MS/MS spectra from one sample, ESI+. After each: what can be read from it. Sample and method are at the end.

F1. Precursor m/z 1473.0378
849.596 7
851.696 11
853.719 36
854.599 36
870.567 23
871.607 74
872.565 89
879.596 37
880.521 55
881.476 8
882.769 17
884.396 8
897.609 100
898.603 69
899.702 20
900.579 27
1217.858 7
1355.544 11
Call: Best ion formula, uncertain: C81H150NO17P2+. The selected precursor is its M+2 isotope peak. RT = 66.2 min

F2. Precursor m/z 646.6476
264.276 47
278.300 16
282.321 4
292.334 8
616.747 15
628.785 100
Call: Ion formula C43H84NO2+; adduct and structure open. This scan alone may not settle the call. Much of the strong signal is not assigned to this ion. RT = 66.4 min

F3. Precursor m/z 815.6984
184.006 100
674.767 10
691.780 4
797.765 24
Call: Best ion formula, uncertain: C47H96N2O6P+. RT = 66.4 min

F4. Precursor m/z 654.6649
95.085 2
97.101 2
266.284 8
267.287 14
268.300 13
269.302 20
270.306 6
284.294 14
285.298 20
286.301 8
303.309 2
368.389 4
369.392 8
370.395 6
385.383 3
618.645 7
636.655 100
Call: Best ion formula, uncertain: C42H86NO3+. The selected precursor is its M+2 isotope peak. RT = 66.2 min

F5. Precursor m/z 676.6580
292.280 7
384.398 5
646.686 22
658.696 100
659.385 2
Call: Ion formula C44H86NO3+; adduct and structure open. This scan alone may not settle the call. Much of the strong signal is not assigned to this ion. RT = 66.2 min

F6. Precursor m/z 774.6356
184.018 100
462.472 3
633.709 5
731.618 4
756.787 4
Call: Best ion formula, uncertain: C44H89NO7P+. This scan alone may not settle the call. Much of the strong signal is not assigned to this ion. RT = 66.5 min

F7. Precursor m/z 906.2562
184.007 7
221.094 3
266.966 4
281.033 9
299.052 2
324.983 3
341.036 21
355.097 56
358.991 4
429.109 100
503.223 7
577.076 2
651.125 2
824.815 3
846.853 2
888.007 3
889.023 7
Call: Likely siloxane background ion. This scan alone may not settle the call. Confidence 0.93. RT = 66.5 min

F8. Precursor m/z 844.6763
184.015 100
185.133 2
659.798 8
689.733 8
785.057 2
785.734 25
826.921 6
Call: Best ion formula, uncertain: C48H95NO8P+. This scan alone may not settle the call. Confidence 0.70. RT = 66.3 min.
Peaks: 184.015: C7H7NO3P+

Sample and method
Organism: Homo sapiens
MS platform: LTQ Orbitrap Velos
Method: lipidomics, positive mode
Material: Calu-3 2B4 cells
Time: 24 hours
Treatment: MERS-CoV expressing RFP infection
Study: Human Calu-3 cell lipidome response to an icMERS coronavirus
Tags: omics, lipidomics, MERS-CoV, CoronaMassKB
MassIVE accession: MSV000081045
